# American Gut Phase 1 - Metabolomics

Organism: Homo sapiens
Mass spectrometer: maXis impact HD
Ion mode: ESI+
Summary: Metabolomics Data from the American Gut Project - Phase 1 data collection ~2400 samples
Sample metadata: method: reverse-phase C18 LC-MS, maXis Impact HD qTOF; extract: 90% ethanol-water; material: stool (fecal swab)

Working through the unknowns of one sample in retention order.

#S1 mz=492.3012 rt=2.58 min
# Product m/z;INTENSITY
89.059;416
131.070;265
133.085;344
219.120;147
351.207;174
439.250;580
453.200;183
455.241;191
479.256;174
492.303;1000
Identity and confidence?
Fragments with one fitting formula: 131.070 C6H11O3+, 89.059 C4H9O2+. Possible markers: 89.059 (polyethylene glycol unit).

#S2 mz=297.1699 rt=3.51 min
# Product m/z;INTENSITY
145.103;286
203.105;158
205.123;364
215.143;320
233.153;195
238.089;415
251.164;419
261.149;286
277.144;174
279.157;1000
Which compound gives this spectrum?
Likely formula C16H24O5 ([M+H]+, ion C16H25O5+). Confidence 0.71.
Assigned peaks: 279.157 C16H23O4+ (H2O lost); 261.149 C16H21O3+ (2 H2O lost); 251.164 C15H23O3+ (CH2O2 lost); 233.153 C15H21O2+ (CH2O2 + H2O lost); 215.143 C15H19O+ (CH6O4 lost); 203.105 C13H15O2+ (C3H10O3 lost)
Candidates for C16H24O5 [M+H]+, with the chance of each: 15% CCCC12CCC3C(C)CCC4CC(=O)OC(O1)C43OO2; 85% something else

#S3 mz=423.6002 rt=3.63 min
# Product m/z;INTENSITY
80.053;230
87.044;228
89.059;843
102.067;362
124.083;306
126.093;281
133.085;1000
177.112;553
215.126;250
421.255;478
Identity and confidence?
Fragments with one fitting formula: 89.059 C4H9O2+, 87.044 C4H7O2+. Possible markers: 89.059 (polyethylene glycol unit).

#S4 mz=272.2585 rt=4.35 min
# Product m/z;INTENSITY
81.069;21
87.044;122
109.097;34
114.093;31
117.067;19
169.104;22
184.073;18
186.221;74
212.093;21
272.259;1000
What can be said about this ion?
Likely formula C16H33NO2 ([M+H]+, ion C16H34NO2+).

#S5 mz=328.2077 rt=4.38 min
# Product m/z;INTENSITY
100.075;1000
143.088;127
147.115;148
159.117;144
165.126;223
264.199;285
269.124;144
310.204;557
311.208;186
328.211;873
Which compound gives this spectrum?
Not annotated.

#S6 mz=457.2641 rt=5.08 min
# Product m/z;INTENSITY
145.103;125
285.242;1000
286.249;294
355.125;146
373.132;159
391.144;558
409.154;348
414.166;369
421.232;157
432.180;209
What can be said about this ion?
Unassigned.

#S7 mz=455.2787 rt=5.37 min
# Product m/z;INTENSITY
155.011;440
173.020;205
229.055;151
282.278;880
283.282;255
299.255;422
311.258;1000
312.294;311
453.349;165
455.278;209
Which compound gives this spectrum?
Tentative composition C28H39O5+. This scan alone may not settle the call. Much of the strong signal is not assigned to this ion.

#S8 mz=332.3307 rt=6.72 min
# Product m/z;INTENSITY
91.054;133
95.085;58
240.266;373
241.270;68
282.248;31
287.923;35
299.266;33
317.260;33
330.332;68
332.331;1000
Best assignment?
Ion formula C23H42N+; adduct and structure open.

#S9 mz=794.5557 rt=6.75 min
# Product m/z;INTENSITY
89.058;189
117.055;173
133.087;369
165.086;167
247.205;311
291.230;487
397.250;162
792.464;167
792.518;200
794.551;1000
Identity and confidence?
Fragments with one fitting formula: 133.087 C6H13O3+, 117.055 C5H9O3+. Possible markers: 133.087 (polyethylene glycol unit).

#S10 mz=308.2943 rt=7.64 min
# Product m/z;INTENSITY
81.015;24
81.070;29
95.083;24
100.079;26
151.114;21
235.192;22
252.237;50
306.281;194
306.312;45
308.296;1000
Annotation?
Tentative composition C20H38NO+. This scan alone may not settle the call.

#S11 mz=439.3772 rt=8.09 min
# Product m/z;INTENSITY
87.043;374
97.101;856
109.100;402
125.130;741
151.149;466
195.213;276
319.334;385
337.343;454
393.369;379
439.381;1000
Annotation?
Fragments with one fitting formula: 109.100 C8H13+, 97.101 C7H13+, 87.043 C4H7O2+.

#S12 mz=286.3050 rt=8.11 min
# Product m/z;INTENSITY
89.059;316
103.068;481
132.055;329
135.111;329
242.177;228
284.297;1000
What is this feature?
No annotation.

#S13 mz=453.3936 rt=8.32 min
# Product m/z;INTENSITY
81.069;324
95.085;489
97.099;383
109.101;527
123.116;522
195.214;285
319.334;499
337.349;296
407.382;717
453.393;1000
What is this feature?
Tentative composition C28H53O4+.

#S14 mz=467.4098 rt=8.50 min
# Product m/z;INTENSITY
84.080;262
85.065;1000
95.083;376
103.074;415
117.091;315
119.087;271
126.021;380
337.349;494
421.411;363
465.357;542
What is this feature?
Fragments with one fitting formula: 117.091 C6H13O2+, 85.065 C5H9O+, 84.080 C5H10N+. Possible markers: 84.080 (lysine or pipecolate immonium).

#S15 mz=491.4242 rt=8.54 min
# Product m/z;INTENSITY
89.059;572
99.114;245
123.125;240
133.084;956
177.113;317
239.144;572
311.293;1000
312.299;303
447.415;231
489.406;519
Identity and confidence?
Fragments with one fitting formula: 89.059 C4H9O2+. Possible markers: 89.059 (polyethylene glycol unit).
